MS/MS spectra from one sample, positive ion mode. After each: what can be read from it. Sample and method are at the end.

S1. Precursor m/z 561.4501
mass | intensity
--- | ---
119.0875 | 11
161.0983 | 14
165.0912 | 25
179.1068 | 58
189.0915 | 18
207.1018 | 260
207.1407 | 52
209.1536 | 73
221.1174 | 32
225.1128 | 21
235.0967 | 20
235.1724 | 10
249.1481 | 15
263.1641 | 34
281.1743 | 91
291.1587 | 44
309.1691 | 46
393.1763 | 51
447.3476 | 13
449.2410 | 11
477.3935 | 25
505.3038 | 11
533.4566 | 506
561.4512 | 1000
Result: Best ion formula, uncertain: C33H62NaO5+. RT = 7.6 min.
Fragment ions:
- 165.0912 C10H13O2+
- 179.1068 C11H15O2+
- 207.1018 C12H15O3+
- 209.1536 C13H21O2+
- 221.1174 C13H17O3+
- 225.1128 C12H17O4+
- 263.1641 C16H23O3+
- 281.1743 C16H25O4+
- 309.1691 C15H26NaO5+
- 533.4566 C32H62NaO4+ (loss of CO)
- 561.4512 C33H62NaO5+ (precursor)

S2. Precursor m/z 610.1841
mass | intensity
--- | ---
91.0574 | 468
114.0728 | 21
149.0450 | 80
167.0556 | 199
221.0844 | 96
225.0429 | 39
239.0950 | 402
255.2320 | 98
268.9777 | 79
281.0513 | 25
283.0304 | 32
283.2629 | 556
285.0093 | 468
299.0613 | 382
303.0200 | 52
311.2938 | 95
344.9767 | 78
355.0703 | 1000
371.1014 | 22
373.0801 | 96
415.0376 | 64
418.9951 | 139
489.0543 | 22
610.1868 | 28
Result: Likely siloxane background ion. Estimated probability 0.95. RT = 7.6 min

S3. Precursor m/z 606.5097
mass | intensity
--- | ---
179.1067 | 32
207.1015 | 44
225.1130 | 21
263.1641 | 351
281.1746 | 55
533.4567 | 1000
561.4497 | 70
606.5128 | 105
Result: Best ion formula, uncertain: C37H68NO5+. Estimated probability 0.80. RT = 7.6 min.
Fragment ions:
- 207.1015 C12H15O3+
- 263.1641 C16H23O3+
- 281.1746 C16H25O4+
- 533.4567 C34H61O4+ (loss of C3H7NO)
- 561.4497 C35H61O5+ (loss of C2H7N)
- 606.5128 C37H68NO5+ (precursor)

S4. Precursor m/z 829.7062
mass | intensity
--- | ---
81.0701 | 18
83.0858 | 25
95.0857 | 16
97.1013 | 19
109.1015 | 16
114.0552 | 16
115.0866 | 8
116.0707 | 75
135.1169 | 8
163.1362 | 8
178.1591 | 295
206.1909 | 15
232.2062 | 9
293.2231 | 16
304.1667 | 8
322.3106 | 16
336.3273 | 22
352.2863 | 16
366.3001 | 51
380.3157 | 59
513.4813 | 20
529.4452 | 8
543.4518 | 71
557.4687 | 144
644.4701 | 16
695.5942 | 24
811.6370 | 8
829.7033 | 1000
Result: By mass alone: 116.0707 C5H10NO2+, 114.0552 C5H8NO2+, 109.1015 C8H13+, 97.1013 C7H13+, 95.0857 C7H11+, 83.0858 C6H11+, 81.0701 C6H9+. Formula: undetermined. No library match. RT = 7.7 min

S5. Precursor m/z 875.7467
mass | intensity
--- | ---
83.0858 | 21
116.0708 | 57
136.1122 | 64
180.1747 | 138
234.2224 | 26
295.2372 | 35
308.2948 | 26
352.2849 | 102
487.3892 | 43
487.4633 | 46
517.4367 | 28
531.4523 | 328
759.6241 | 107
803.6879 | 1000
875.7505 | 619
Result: By mass alone: 136.1122 C9H14N+, 116.0708 C5H10NO2+. Formula: undetermined. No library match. RT = 7.7 min

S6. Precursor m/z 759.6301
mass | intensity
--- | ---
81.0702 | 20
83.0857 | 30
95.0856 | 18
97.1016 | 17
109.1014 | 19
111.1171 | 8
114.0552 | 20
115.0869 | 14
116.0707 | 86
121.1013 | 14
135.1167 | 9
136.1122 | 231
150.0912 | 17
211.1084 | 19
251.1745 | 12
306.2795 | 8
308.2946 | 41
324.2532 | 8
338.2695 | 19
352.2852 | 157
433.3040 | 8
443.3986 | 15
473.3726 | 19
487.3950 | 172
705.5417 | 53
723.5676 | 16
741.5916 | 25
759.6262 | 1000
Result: By mass alone: 136.1122 C9H14N+, 121.1013 C9H13+, 116.0707 C5H10NO2+, 115.0869 C5H11N2O+, 114.0552 C5H8NO2+, 109.1014 C8H13+, 97.1016 C7H13+, 95.0856 C7H11+, 83.0857 C6H11+, 81.0702 C6H9+. Formula: undetermined. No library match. RT = 7.7 min

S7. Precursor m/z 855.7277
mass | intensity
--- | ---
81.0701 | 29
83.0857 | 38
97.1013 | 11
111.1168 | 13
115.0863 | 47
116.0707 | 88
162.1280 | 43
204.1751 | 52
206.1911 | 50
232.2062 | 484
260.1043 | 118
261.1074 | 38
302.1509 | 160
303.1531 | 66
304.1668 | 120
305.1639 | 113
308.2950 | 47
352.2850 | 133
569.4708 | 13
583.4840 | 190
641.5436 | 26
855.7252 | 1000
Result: By mass alone: 162.1280 C11H16N+, 116.0707 C5H10NO2+, 115.0863 C5H11N2O+, 83.0857 C6H11+, 81.0701 C6H9+. Formula: undetermined. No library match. RT = 7.7 min

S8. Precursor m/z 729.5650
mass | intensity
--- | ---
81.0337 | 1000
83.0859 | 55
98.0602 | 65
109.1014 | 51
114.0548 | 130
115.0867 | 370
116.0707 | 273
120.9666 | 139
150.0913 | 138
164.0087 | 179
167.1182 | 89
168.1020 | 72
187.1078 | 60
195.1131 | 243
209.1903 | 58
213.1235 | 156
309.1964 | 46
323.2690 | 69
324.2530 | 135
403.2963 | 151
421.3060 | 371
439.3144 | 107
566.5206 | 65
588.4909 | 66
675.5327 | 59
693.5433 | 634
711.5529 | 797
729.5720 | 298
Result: Mass differences fit H2O to 711.5529, 2 H2O to 693.5433. By mass alone: 116.0707 C5H10NO2+, 115.0867 C5H11N2O+, 114.0548 C5H8NO2+, 109.1014 C8H13+, 83.0859 C6H11+, 81.0337 C5H5O+. Formula: undetermined. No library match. RT = 7.7 min

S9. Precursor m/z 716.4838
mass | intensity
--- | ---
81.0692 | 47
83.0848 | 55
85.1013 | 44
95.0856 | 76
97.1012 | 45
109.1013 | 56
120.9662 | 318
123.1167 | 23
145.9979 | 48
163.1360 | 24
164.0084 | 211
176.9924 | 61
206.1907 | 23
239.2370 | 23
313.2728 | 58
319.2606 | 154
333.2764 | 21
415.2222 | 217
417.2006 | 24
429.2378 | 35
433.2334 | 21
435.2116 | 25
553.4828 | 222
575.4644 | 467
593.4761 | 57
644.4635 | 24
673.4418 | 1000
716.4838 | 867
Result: Likely formula C36H72NO9P ([M+Na]+, ion C36H72NNaO9P+). Class: Glycerophospholipids. Estimated probability 0.89. RT = 7.7 min.
Fragment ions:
- 81.0692 C6H9+
- 83.0848 C6H11+
- 85.1013 C6H13+
- 95.0856 C7H11+
- 97.1012 C7H13+
- 109.1013 C8H13+
- 145.9979 C2H6NNaO3P+
- 164.0084 C2H8NNaO4P+
- 176.9924 C3H7NaO5P+
- 313.2728 C19H37O3+
- 319.2606 C19H36NaO2+
- 415.2222 C19H37NaO6P+
- 575.4644 C34H64NaO5+ (loss of C2H8NO4P)
- 593.4761 C34H66NaO6+ (loss of C2H6NO3P)
- 673.4418 C34H67NaO9P+ (loss of C2H5N)
- 716.4838 C36H72NNaO9P+ (precursor)

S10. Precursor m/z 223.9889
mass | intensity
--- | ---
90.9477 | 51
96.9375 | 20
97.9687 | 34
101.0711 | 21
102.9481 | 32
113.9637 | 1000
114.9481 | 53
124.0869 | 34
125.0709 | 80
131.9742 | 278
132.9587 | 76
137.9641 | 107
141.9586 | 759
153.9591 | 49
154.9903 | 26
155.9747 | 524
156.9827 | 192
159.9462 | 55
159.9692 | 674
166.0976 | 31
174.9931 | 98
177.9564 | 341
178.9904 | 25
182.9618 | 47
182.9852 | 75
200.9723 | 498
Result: Likely inorganic or metal-containing ion. Estimated probability 0.80. RT = 7.7 min

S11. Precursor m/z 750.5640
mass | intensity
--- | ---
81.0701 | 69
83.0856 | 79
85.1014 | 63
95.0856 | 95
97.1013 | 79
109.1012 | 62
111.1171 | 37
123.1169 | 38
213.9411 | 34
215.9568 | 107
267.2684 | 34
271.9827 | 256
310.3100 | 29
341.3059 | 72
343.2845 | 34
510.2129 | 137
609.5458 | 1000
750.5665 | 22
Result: Mass differences fit C2H8NO4P to 609.5458. Tentative formulas, best first: C40H81NO9P+ 0.65. Top candidate: [M+H]+ of C40H80NO9P. Under C40H81NO9P+: fragments: 609.5458 C38H73O5+, 341.3059 C21H41O3+, 109.1012 C8H13+, 97.1013 C7H13+, 95.0856 C7H11+, 85.1014 C6H13+, 83.0856 C6H11+, 81.0701 C6H9+. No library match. RT = 7.7 min

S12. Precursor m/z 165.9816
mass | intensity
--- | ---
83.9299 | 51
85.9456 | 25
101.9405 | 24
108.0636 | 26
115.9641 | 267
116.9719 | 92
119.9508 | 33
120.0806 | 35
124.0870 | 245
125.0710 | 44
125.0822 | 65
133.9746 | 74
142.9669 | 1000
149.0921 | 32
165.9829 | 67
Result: Likely inorganic or metal-containing ion. Estimated probability 0.80. RT = 7.8 min

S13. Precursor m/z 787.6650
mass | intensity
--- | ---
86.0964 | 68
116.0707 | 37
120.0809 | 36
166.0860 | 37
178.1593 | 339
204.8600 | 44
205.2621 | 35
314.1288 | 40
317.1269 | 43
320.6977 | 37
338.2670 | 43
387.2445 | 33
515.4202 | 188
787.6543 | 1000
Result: By mass alone: 120.0809 C8H10N+, 116.0707 C5H10NO2+, 86.0964 C5H12N+. Commonly read as 86.0964 (leucine or isoleucine immonium), though other structures fit. Formula: undetermined. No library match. RT = 7.8 min

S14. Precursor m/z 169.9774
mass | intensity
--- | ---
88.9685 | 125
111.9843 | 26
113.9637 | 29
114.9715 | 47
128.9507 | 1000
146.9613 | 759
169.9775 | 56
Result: Likely inorganic or metal-containing ion. Estimated probability 0.80. RT = 7.8 min

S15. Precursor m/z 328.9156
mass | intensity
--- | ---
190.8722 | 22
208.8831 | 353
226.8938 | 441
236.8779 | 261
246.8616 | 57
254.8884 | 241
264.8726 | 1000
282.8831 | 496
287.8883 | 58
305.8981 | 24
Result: Likely inorganic or metal-containing ion. Estimated probability 0.80. RT = 7.8 min

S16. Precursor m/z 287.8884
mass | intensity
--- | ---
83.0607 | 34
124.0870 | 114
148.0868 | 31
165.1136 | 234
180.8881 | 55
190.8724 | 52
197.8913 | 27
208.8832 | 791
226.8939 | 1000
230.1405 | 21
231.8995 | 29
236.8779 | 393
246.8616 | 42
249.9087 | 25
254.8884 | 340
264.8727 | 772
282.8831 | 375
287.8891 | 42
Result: Likely inorganic or metal-containing ion. Estimated probability 0.80. RT = 7.8 min

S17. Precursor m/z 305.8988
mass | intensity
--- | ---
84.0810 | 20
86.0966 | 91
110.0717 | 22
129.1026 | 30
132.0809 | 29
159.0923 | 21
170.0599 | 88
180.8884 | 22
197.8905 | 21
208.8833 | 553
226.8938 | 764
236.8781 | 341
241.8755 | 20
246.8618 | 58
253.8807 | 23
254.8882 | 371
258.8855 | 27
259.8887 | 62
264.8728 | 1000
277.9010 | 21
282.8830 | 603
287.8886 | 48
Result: Likely inorganic or metal-containing ion. Estimated probability 0.80. RT = 7.8 min

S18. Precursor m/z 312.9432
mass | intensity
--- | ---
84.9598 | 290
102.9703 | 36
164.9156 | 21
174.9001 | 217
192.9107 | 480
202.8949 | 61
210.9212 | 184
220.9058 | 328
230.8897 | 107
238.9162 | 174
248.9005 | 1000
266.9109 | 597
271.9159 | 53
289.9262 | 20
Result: Likely inorganic or metal-containing ion. Estimated probability 0.80. RT = 7.8 min

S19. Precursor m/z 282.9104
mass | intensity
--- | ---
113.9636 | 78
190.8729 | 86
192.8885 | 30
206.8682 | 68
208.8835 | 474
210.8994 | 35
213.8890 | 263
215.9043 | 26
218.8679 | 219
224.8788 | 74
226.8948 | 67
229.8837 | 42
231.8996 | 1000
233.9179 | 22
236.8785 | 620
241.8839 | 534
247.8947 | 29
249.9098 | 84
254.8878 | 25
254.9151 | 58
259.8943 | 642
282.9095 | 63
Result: Likely inorganic or metal-containing ion. Estimated probability 0.80. RT = 7.8 min

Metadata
Species: Amycolatopsis
Acquired on: Q-Exactive
Preparation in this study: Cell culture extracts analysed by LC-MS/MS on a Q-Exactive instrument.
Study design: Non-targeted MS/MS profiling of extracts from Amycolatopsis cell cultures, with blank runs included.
Material: cell culture extract
Method: Q-Exactive LC-MS/MS
Dataset: Amycolatopsis Extracts
